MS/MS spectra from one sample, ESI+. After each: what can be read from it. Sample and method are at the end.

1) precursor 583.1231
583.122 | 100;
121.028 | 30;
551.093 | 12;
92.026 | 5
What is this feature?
[M+H]+ of C32H22O11; best candidate, uncertain: 5'-Methoxybilobetin, COc1cc(-c2cc(=O)c3c(O)cc(O)cc3o2)cc(-c2c(O)cc(O)c3c(=O)cc(-c4ccc(O)cc4)oc23)c1OC.
Annotated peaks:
- 92.026 C6H4O+•
- 121.028 C7H5O2+
- 583.122 C32H23O11+ precursor
Ranked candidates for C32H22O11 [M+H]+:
- 0.56 5'-Methoxybilobetin, COc1cc(-c2cc(=O)c3c(O)cc(O)cc3o2)cc(-c2c(O)cc(O)c3c(=O)cc(-c4ccc(O)cc4)oc23)c1OC
- 0.44 not listed

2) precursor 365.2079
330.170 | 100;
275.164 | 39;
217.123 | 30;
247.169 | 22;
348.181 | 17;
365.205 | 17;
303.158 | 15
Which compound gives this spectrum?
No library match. Ranked ion formulas (unconfirmed): C19H29N2O5+, score 0.57. Under C19H29N2O5+: peaks explained: 348.181 C19H26NO5+, 330.170 C19H24NO4+, 303.158 C18H23O4+, 275.164 C17H23O3+, 247.169 C16H23O2+, 217.123 C14H17O2+. Neutral losses: NH3 to 348.181, H2O + NH3 to 330.170.

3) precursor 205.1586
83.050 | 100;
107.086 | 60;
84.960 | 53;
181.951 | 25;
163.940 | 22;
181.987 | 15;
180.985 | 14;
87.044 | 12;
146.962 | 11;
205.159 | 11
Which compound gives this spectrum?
Ion formula C14H21O+; adduct and structure open.

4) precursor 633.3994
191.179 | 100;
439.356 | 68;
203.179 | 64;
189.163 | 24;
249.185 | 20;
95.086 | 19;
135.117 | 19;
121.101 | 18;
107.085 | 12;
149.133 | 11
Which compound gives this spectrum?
Tentatively Calenduloside E, CC1(C)CCC2(C(=O)O)CCC3(C)C(=CCC4C5(C)CCC(OC6OC(C(=O)O)C(O)C(O)C6O)C(C)(C)C5CCC43C)C2C1 or a related isomer (C36H56O9, [M+H]+).
Annotated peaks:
- 95.086 C7H11+
- 107.085 C8H11+
- 121.101 C9H13+
- 135.117 C10H15+
- 149.133 C11H17+
- 189.163 C14H21+
- 191.179 C14H23+
- 203.179 C15H23+
- 249.185 C16H25O2+
- 439.356 C30H47O2+
Ranked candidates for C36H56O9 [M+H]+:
- 0.57 Calenduloside E, CC1(C)CCC2(C(=O)O)CCC3(C)C(=CCC4C5(C)CCC(OC6OC(C(=O)O)C(O)C(O)C6O)C(C)(C)C5CCC43C)C2C1
- 0.17 CC1CCC2(C(=O)O)CCC3(C)C(=CCC4C5(C)CCC(OC(=O)C(O)C(O)C(O)C(O)C=O)C(C)(C)C5CCC43C)C2C1C
- 0.26 not listed

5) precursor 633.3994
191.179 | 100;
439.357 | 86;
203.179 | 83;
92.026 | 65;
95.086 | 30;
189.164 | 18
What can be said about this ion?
Tentatively Calenduloside E, CC1(C)CCC2(C(=O)O)CCC3(C)C(=CCC4C5(C)CCC(OC6OC(C(=O)O)C(O)C(O)C6O)C(C)(C)C5CCC43C)C2C1 or a related isomer (C36H56O9, [M+H]+).
Annotated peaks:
- 92.026 C6H4O+•
- 95.086 C7H11+
- 189.164 C14H21+
- 191.179 C14H23+
- 203.179 C15H23+
- 439.357 C30H47O2+
Ranked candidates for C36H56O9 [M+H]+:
- 0.61 Calenduloside E, CC1(C)CCC2(C(=O)O)CCC3(C)C(=CCC4C5(C)CCC(OC6OC(C(=O)O)C(O)C(O)C6O)C(C)(C)C5CCC43C)C2C1
- 0.06 CC1CCC2(C(=O)O)CCC3(C)C4=CCC5C(C)(C)C(OC6OC(C(=O)O)C(O)C(O)C6O)CCC5(C)C4CCC3(C)C2C1C
- 0.04 CC1CCC2(C(=O)O)CCC3(C)C(=CCC4C5(C)CCC(OC(=O)C(O)C(O)C(O)C(O)C=O)C(C)(C)C5CCC43C)C2C1C
- 0.03 CC1(C)CCC2(C(=O)OC3OC(C(=O)O)C(O)C(O)C3O)CCC3(C)C(=CCC4C5(C)CCC(O)C(C)(C)C5CCC43C)C2C1 (in silico)
- 0.26 not listed

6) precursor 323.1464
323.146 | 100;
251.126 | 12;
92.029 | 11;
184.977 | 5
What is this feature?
Ion formula probably C15H24NaO6+.

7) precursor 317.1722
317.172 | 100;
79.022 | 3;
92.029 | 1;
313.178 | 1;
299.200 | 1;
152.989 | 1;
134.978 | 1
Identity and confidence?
Ion formula probably C17H26NaO4+. Another ion of the same compound would help confirm this.

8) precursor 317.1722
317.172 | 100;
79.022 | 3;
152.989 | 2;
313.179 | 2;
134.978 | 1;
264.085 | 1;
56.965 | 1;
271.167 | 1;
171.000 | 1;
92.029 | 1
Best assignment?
Ion formula probably C17H26NaO4+. Another ion of the same compound would help confirm this.

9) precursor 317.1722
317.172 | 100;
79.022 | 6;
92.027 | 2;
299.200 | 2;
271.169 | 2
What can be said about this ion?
Ion formula probably C17H26NaO4+. Another ion of the same compound would help confirm this.

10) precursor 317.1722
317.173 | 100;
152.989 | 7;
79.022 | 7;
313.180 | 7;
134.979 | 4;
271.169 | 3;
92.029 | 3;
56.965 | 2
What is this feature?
Ion formula probably C17H26NaO4+. Another ion of the same compound would help confirm this.

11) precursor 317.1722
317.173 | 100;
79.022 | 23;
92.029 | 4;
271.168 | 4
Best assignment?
Ion formula probably C17H26NaO4+. Another ion of the same compound would help confirm this.

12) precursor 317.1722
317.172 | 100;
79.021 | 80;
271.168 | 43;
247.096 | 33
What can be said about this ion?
Ion formula probably C17H26NaO4+. Another ion of the same compound would help confirm this.

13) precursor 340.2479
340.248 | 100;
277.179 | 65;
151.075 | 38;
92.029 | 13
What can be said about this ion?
Ion formula probably C19H34NO4+.
Annotated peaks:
- 151.075 C9H11O2+
- 277.179 C17H25O3+ (loss of C2H9NO)
- 340.248 C19H34NO4+ precursor

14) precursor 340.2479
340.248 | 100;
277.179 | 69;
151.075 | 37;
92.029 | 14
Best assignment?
Ion formula probably C19H34NO4+.
Annotated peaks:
- 151.075 C9H11O2+
- 277.179 C17H25O3+ (loss of C2H9NO)
- 340.248 C19H34NO4+ precursor

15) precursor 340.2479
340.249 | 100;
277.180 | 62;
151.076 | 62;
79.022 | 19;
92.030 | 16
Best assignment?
Ion C19H34NO4+, likely [M+NH4]+ of C19H30O4; structure open.
Annotated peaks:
- 151.076 C9H11O2+
- 277.180 C17H25O3+ (loss of C2H9NO)
- 340.249 C19H34NO4+ precursor
Ranked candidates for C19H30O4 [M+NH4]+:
- 0.48 ethyl 9-(3,4-dimethoxyphenyl)nonanoate, CCOC(=O)CCCCCCCCc1ccc(OC)c(OC)c1
- 0.52 not listed

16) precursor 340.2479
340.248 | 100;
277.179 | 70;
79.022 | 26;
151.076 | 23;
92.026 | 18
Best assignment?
Ion C19H34NO4+, likely [M+NH4]+ of C19H30O4; structure open.
Annotated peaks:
- 92.026 C6H4O+•
- 151.076 C9H11O2+
- 277.179 C17H25O3+ (loss of C2H9NO)
- 340.248 C19H34NO4+ precursor
Ranked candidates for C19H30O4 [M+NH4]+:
- 0.48 ethyl 9-(3,4-dimethoxyphenyl)nonanoate, CCOC(=O)CCCCCCCCc1ccc(OC)c(OC)c1
- 0.52 not listed

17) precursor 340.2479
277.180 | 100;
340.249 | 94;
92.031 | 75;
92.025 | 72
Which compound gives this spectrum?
Ion C19H34NO4+, likely [M+NH4]+ of C19H30O4; structure open. This scan alone may not settle the call.
Annotated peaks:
- 92.025 C6H4O+•
- 277.180 C17H25O3+ (loss of C2H9NO)
- 340.249 C19H34NO4+ precursor
Ranked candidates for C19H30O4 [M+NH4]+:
- 0.35 ethyl 9-(3,4-dimethoxyphenyl)nonanoate, CCOC(=O)CCCCCCCCc1ccc(OC)c(OC)c1
- 0.65 not listed

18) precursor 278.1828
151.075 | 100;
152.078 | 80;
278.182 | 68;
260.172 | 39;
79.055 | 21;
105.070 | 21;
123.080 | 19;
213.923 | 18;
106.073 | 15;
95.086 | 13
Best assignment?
Ion formula C17H25O3+; adduct and structure open. The selected precursor is its M+1 isotope peak.

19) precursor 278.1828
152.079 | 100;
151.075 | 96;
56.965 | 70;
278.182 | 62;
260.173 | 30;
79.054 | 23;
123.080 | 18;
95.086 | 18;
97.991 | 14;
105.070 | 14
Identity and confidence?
Ion formula C17H25O3+; adduct and structure open. The selected precursor is its M+1 isotope peak.

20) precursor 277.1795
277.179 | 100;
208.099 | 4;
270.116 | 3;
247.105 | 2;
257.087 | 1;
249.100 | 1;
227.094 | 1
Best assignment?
Ion formula C17H25O3+; adduct and structure open. May be an in-source fragment.

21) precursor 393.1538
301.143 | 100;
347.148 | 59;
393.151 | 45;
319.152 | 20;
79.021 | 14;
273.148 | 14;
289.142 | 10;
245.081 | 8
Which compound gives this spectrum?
Ion formula probably C20H25O8+.
Annotated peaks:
- 245.081 C14H13O4+
- 273.148 C17H21O3+
- 301.143 C18H21O4+ (loss of C2H4O4)
- 347.148 C19H23O6+ (loss of CH2O2)
- 393.151 C20H25O8+ precursor

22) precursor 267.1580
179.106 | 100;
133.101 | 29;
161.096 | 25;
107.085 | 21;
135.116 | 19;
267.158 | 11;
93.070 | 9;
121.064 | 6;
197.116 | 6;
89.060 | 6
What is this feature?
Ion C15H23O4+, likely [M+H]+ of C15H22O4; structure open.
Annotated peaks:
- 93.070 C7H9+
- 107.085 C8H11+
- 121.064 C8H9O+
- 133.101 C10H13+
- 135.116 C10H15+
- 161.096 C11H13O+
- 179.106 C11H15O2+ (loss of C4H8O2)
- 197.116 C11H17O3+ (loss of C4H6O)
- 267.158 C15H23O4+ precursor
Ranked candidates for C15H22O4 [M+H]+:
- 0.06 CC(C)C(=O)OCC1OC(=O)C2C3CCCC3C12C
- 0.04 CCCC(=O)OC1CC(C)(C)C2=CC(=O)OC2(C)C1 (in silico)
- 0.90 not listed

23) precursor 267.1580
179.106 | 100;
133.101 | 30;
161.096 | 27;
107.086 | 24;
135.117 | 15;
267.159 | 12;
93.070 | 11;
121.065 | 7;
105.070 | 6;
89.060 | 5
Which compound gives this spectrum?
Ion formula probably C15H23O4+.
Annotated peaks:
- 93.070 C7H9+
- 105.070 C8H9+
- 107.086 C8H11+
- 121.065 C8H9O+
- 133.101 C10H13+
- 135.117 C10H15+
- 161.096 C11H13O+
- 179.106 C11H15O2+ (loss of C4H8O2)
- 267.159 C15H23O4+ precursor

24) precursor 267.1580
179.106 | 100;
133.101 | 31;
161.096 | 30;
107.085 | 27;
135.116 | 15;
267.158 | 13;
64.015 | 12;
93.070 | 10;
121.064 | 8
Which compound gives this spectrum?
Ion C15H23O4+, likely [M+H]+ of C15H22O4; structure open.
Annotated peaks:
- 93.070 C7H9+
- 107.085 C8H11+
- 121.064 C8H9O+
- 133.101 C10H13+
- 135.116 C10H15+
- 161.096 C11H13O+
- 179.106 C11H15O2+ (loss of C4H8O2)
- 267.158 C15H23O4+ precursor
Ranked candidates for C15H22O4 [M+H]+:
- 0.06 CC(C)C(=O)OCC1OC(=O)C2C3CCCC3C12C
- 0.04 CCCC(=O)OC1CC(C)(C)C2=CC(=O)OC2(C)C1 (in silico)
- 0.90 not listed

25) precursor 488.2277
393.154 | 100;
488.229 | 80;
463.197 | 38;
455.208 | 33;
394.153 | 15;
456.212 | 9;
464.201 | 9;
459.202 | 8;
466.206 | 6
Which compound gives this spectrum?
Ion formula probably C26H34NO8+.
Annotated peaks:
- 393.154 C20H25O8+ (loss of C6H9N)
- 459.202 C25H31O8+ (loss of CH3N)
- 488.229 C26H34NO8+ precursor
Ranked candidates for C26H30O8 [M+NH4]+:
- 0.21 Limonin, CC1(C)OC2CC(=O)OCC23C1CC(=O)C1(C)C3CCC2(C)C(c3ccoc3)OC(=O)C3OC321
- 0.79 not listed

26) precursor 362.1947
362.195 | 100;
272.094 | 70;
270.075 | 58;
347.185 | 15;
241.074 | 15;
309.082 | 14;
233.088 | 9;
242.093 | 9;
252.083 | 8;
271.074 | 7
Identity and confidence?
Ion formula probably C20H28NO5+. This scan alone may not settle the call. Much of the strong signal is not assigned to this ion.

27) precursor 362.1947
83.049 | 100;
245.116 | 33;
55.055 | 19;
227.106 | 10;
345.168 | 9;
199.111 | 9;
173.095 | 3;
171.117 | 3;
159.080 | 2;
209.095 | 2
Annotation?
Ion formula probably C20H28NO5+.
Annotated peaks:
- 55.055 C4H7+
- 83.049 C5H7O+
- 199.111 C14H15O+

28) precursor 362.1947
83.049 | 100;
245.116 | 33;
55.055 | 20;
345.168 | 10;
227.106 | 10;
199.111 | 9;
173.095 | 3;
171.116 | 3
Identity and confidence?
Ion formula probably C20H28NO5+.
Annotated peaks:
- 55.055 C4H7+
- 83.049 C5H7O+
- 199.111 C14H15O+
- 227.106 C15H15O2+

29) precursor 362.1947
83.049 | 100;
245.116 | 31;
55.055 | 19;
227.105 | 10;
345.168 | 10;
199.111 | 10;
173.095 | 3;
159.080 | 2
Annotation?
Ion formula probably C20H28NO5+.
Annotated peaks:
- 55.055 C4H7+
- 83.049 C5H7O+
- 199.111 C14H15O+

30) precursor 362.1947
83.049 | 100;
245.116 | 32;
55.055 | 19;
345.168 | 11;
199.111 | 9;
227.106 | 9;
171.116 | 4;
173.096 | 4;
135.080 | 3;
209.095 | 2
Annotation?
Ion formula probably C20H28NO5+.
Annotated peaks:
- 55.055 C4H7+
- 83.049 C5H7O+
- 171.116 C13H15+
- 199.111 C14H15O+

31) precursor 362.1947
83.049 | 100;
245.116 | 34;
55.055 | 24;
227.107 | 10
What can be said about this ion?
Ion formula probably C20H28NO5+.
Annotated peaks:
- 55.055 C4H7+
- 83.049 C5H7O+
- 227.107 C15H15O2+

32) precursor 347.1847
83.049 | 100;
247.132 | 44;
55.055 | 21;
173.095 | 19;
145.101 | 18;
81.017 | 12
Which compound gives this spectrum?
Tentatively Brevilin a, CC=C(C)C(=O)OC1C2C(CC(C)C3C=CC(=O)C31C)OC(=O)C2C or a related isomer (C20H26O5, [M+H]+).
Annotated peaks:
- 55.055 C4H7+
- 83.049 C5H7O+
- 145.101 C11H13+
- 173.095 C12H13O+
- 247.132 C15H19O3+
Ranked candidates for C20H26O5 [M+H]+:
- 0.36 Brevilin a, CC=C(C)C(=O)OC1C2C(CC(C)C3C=CC(=O)C31C)OC(=O)C2C
- 0.04 Senecioylplenolin, CC(C)=CC(=O)OC1C2C(CC(C)C3C=CC(=O)C31C)OC(=O)C2C
- 0.60 not listed

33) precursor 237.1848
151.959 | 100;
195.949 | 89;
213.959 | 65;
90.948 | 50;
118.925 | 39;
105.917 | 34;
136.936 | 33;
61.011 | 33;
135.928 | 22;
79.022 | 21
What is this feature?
Ion C15H25O2+, likely [M+H]+ of C15H24O2; structure open. Much of the strong signal is not assigned to this ion.

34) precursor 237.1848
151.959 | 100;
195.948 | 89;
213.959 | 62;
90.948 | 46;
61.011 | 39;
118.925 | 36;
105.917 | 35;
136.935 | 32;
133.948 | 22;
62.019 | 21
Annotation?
Ion C15H25O2+, likely [M+H]+ of C15H24O2; structure open. Much of the strong signal is not assigned to this ion.
